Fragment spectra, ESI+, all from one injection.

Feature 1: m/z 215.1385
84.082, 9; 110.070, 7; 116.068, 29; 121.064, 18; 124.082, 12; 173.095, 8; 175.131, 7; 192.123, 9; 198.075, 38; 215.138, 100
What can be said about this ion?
Composition C10H19N2O3+; not identified further. This scan alone may not settle the call. Elutes at 1.5 min.

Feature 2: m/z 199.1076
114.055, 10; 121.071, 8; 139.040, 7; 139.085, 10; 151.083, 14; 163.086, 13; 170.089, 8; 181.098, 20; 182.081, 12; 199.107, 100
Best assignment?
Composition C9H15N2O3+; not identified further. Elutes at 1.6 min.

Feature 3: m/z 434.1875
127.087, 6 <C6H11N2O+>; 169.099, 11; 201.070, 6; 272.109, 5; 323.159, 6; 349.157, 5 <C16H23N5O2S+•>; 392.181, 7; 432.197, 8; 432.249, 5; 434.188, 100 <C17H32N5O4S2+ (precursor)>
What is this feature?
C17H32N5O4S2+; most likely C17H31N5O4S2 as [M+H]+. No structure assigned. This scan alone may not settle the call. (p = 0.73). Elutes at 1.6 min.

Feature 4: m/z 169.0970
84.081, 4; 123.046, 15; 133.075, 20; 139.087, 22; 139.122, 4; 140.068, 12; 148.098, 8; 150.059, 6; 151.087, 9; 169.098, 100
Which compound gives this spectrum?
C8H13N2O2+; most likely C8H12N2O2 as [M+H]+. No structure assigned. Elutes at 1.6 min.

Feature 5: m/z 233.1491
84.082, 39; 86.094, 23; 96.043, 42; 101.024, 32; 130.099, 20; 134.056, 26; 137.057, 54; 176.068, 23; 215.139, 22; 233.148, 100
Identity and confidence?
Composition C10H21N2O4+; not identified further. This scan alone may not settle the call. Elutes at 1.6 min.

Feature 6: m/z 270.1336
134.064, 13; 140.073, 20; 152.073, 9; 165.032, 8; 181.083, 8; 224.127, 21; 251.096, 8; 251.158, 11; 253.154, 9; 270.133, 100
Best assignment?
Tentative composition C13H20NO5+. Elutes at 1.6 min.

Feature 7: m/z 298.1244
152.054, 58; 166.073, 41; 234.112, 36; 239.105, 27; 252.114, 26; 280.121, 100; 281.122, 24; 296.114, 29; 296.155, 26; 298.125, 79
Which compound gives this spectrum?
Unassigned. Elutes at 1.6 min.

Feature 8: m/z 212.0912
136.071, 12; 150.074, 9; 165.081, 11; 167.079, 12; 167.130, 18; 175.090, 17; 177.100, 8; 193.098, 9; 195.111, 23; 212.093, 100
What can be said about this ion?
No confident match or formula. Elutes at 1.6 min.

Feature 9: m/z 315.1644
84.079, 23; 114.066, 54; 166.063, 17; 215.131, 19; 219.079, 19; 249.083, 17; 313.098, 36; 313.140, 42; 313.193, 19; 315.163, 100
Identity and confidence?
Low-mass fragments fit 114.066 C4H8N3O+. Elutes at 1.6 min.

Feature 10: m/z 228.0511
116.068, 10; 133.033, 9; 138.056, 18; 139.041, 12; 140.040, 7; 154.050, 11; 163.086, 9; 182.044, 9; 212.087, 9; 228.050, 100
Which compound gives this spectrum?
Composition C9H10NO6+; not identified further. This scan alone may not settle the call. Elutes at 1.6 min.

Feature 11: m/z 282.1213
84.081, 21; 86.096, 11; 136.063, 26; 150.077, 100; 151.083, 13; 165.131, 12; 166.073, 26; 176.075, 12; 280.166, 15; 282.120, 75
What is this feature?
Losses from the precursor: C6H10O4 to 136.063. Low-mass fragments fit 150.077 C6H8N5+, 86.096 C5H12N+, 84.081 C5H10N+. Often a marker: 84.081 (lysine or pipecolate immonium); isomers are possible. Elutes at 1.6 min.

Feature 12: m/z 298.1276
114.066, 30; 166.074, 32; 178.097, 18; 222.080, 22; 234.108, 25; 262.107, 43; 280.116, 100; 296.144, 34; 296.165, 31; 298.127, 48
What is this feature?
Tentative composition C14H20NO6+. This scan alone may not settle the call. Elutes at 1.6 min.

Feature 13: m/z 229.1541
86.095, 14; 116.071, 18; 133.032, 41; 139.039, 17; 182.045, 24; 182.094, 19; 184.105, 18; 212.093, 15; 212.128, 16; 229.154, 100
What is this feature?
Composition C11H21N2O3+; not identified further. This scan alone may not settle the call. Elutes at 1.6 min.

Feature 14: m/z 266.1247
114.063, 15; 150.077, 100 <C6H8N5+>; 180.061, 9; 205.103, 11; 247.108, 9; 248.100, 10; 249.123, 11 <C11H15N5O2+•>; 249.161, 12; 264.108, 13; 266.126, 39 <C11H16N5O3+ (precursor)>
What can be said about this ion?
Tentative composition C11H16N5O3+. This scan alone may not settle the call. (p = 0.79). Elutes at 1.6 min.

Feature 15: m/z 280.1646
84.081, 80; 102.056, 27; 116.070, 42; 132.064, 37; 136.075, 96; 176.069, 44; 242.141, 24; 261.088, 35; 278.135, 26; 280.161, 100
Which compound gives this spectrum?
Low-mass fragments fit 116.070 C5H10NO2+, 84.081 C5H10N+. Often a marker: 84.081 (lysine or pipecolate immonium); isomers are possible. Elutes at 1.7 min.

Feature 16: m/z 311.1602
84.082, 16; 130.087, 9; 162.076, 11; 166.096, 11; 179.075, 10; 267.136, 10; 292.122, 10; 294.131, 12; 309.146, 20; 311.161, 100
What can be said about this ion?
Tentative composition C15H23N2O5+. This ion alone may not settle the call. Elutes at 1.7 min.

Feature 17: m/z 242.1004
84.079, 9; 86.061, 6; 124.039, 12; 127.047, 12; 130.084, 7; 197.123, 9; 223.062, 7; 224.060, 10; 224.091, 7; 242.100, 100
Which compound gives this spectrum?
Composition C9H17NNaO5+; not identified further. This ion alone may not settle the call. Elutes at 1.7 min.

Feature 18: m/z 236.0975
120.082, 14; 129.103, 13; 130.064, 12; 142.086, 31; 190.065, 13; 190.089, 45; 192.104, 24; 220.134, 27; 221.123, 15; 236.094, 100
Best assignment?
No annotation. Elutes at 1.7 min.

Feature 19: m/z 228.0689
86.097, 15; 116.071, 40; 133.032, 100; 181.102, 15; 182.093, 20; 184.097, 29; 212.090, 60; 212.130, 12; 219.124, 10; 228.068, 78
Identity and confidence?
Low-mass fragments fit 116.071 C5H10NO2+, 86.097 C5H12N+. Elutes at 1.7 min.

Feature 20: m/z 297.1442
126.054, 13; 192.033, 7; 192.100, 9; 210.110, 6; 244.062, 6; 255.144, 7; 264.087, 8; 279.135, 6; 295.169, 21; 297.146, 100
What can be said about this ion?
Tentative composition C14H21N2O5+. This scan alone may not settle the call. Elutes at 1.7 min.

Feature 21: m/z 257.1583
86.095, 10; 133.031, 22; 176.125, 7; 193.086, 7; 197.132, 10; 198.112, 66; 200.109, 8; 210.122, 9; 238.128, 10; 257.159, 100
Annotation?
Unknown. Elutes at 1.7 min.

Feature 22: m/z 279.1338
83.049, 8 <C5H7O+>; 84.082, 11; 116.070, 58 <C5H10NO2+>; 119.048, 8 <C8H7O+>; 136.076, 61 <C8H10NO+>; 225.134, 7; 234.119, 7; 260.118, 8; 260.149, 10; 279.134, 100 <C14H19N2O4+ (precursor)>
What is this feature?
Likely tyrosyl-proline, NC(Cc1ccc(O)cc1)C(=O)N1CCCC1C(=O)O or a close isomer (C14H18N2O4, [M+H]+). Likely class: Carboxylic acids and derivatives. (p = 0.75). Elutes at 1.7 min.
Possible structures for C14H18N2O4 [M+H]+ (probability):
tyrosyl-proline, NC(Cc1ccc(O)cc1)C(=O)N1CCCC1C(=O)O (0.43)
other (0.57)

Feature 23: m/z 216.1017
86.096, 7; 96.045, 12 <C5H6NO+>; 114.065, 5; 121.065, 50 <C8H9O+ (loss of C5H5NO)>; 152.111, 4; 158.119, 4; 162.106, 5; 190.091, 5; 195.116, 4; 216.101, 100 <C13H14NO2+ (precursor)>
Annotation?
C13H14NO2+; most likely C13H13NO2 as [M+H]+. No structure assigned. (p = 0.84). Elutes at 1.7 min.

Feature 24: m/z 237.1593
120.078, 4; 121.065, 19 <C8H9O+>; 133.074, 4; 146.059, 5; 149.060, 15 <C9H9O2+ (loss of C4H12N2)>; 156.079, 4; 190.119, 8; 220.133, 50 <C13H18NO2+ (loss of NH3)>; 221.130, 6; 237.160, 100 <C13H21N2O2+ (precursor)>
Annotation?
C13H21N2O2+; most likely C13H20N2O2 as [M+H]+. No structure assigned. (p = 0.73). Elutes at 1.7 min.

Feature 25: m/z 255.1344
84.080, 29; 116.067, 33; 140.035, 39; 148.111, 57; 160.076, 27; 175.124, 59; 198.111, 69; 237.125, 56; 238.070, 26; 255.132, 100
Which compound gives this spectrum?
Low-mass fragments fit 140.035 C6H6NO3+, 84.080 C5H10N+. Often a marker: 84.080 (lysine or pipecolate immonium); isomers are possible. Elutes at 1.8 min.

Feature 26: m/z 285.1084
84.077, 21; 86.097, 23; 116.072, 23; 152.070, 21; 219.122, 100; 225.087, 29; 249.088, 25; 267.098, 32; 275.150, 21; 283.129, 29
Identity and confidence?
Composition C12H17N2O6+; not identified further. This scan alone may not settle the call. Elutes at 1.8 min.

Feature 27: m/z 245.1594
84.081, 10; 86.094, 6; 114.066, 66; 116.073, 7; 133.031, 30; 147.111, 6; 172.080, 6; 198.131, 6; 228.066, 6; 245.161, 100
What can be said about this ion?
Not annotated. Elutes at 1.8 min.

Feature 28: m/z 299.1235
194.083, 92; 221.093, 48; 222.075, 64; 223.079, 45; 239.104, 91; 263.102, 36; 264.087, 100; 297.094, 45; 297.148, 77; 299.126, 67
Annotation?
Losses from the precursor: H2O + NH3 to 264.087, 2 H2O to 263.102. Elutes at 1.8 min.

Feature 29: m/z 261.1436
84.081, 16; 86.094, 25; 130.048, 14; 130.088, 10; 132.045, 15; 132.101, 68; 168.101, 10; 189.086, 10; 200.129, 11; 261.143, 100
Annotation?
Losses from the precursor: C5H7NO3 to 132.101. Low-mass fragments fit 84.081 C5H10N+. Often a marker: 84.081 (lysine or pipecolate immonium); isomers are possible. Elutes at 1.8 min.

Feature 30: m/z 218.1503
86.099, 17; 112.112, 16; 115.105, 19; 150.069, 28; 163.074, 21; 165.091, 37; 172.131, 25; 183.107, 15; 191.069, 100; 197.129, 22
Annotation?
Low-mass fragments fit 112.112 C7H14N+. Elutes at 1.9 min.

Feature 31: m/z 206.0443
104.058, 6; 132.044, 8 <C8H6NO+ (loss of C2H2O3)>; 144.081, 6; 146.060, 11; 160.038, 21; 176.073, 7; 178.050, 64 <C9H8NO3+ (loss of CO)>; 188.035, 10 <C10H6NO3+ (loss of H2O)>; 188.071, 39; 206.045, 100 <C10H8NO4+ (precursor)>
Which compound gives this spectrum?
C10H8NO4+; most likely C10H7NO4 as [M+H]+. No structure assigned. (p = 0.80). Elutes at 1.9 min.
Possible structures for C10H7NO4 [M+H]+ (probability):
xanthurenic acid, O=C(O)c1cc(O)c2cccc(O)c2n1 (0.20)
other (0.80)

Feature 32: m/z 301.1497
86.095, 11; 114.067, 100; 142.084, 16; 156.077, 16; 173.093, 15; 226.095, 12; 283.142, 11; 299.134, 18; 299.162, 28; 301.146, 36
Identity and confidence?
Low-mass fragments fit 156.077 C6H10N3O2+. Tentative formulas, best first: C12H21N4O5+ (45% of fragment height). Elutes at 1.9 min.

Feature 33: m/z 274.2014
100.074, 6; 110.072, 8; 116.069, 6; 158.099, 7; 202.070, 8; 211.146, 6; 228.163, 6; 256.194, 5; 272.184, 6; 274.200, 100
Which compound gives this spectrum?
Tentative composition C14H28NO4+. Elutes at 1.9 min.

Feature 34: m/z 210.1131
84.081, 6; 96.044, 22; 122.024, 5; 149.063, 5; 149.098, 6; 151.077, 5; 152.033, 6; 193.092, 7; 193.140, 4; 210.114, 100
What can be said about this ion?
Tentative composition C11H16NO3+. Elutes at 1.9 min.

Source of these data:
Organism or sample type: Mus musculus
Acquired on: maXis
Preparation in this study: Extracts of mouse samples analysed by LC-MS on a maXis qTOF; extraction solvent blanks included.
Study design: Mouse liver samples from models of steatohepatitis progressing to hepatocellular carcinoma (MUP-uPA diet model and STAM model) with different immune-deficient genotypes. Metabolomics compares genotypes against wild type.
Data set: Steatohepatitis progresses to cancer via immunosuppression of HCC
